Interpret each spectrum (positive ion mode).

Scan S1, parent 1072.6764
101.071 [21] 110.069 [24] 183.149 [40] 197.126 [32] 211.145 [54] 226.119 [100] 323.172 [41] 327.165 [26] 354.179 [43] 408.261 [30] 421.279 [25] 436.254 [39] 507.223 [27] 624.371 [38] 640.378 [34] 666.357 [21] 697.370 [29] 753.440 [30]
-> Fragments with one fitting formula: 101.071 C4H9N2O+. No formula scored well. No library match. Elutes at 5.2 min.

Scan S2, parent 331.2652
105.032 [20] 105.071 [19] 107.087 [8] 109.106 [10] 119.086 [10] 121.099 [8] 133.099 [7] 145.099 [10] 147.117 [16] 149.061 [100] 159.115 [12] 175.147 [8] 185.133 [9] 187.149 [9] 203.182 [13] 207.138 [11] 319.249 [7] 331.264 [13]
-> Fragments with one fitting formula: 119.086 C9H11+. No formula scored well. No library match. Elutes at 8.2 min.

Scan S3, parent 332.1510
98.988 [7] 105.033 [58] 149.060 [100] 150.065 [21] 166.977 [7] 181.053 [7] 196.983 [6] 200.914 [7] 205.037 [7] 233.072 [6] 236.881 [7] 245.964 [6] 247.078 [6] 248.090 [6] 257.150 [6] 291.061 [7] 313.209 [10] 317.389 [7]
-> [M+NH4]+ of C18H18O5, probably Diethylene glycol dibenzoate, O=C(OCCOCCOC(=O)c1ccccc1)c1ccccc1. A better scan would help confirm this. Elutes at 4.4 min.
Annotated peaks: 105.033 C7H5O+ benzoyl; 149.060 C9H9O2+; 248.090 C13H14NO4+ (C5H8O lost)
Structure candidates for C18H18O5 [M+NH4]+, most likely first: Diethylene glycol dibenzoate, O=C(OCCOCCOC(=O)c1ccccc1)c1ccccc1 74%; none of these 26%

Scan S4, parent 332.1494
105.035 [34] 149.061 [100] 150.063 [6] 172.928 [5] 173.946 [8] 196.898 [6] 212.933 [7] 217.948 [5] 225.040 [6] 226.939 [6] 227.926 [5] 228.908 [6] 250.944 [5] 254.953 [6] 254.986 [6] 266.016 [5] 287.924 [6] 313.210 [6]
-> Ion formula probably C18H22NO5+. A better scan would help confirm this. Elutes at 6.0 min.
Annotated peaks: 149.061 C9H9O2+

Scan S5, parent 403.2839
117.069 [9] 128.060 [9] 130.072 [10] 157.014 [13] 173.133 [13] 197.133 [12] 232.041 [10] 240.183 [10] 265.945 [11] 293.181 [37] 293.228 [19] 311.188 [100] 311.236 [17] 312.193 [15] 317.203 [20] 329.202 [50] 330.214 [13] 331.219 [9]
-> Ion formula probably C25H39O4+. Much of the strong signal is not assigned to this ion. Elutes at 7.5 min.

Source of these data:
Species: Homo sapiens
Mass spectrometer: maXis
Study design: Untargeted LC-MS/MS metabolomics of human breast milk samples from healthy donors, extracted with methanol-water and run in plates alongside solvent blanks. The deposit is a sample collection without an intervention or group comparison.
This injection: method: positive ESI, C18 RP-UPLC, maXis Impact, 5 uL injection; extract: methanol-water (4:1); clinical group: healthy; material: breast milk
